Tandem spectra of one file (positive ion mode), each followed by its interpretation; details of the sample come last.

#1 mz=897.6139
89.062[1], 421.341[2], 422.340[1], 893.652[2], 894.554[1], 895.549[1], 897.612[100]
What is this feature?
Ion formula probably C44H90NaO16+. This ion alone may not settle the call. Eluted at 415 s.

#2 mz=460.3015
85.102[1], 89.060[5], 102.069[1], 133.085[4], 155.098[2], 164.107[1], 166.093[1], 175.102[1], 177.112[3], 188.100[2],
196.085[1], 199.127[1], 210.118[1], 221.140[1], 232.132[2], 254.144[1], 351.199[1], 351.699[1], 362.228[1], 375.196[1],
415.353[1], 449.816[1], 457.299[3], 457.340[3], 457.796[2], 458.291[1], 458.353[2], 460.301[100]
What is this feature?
Small ions: 164.107 C10H14NO+, 89.060 C4H9O2+, 85.102 C6H13+. Commonly read as 89.060 (polyethylene glycol unit), though other structures fit. Eluted at 415 s.

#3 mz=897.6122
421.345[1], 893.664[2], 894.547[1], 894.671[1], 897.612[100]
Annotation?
Ion formula probably C44H90NaO16+. This ion alone may not settle the call. Eluted at 416 s.
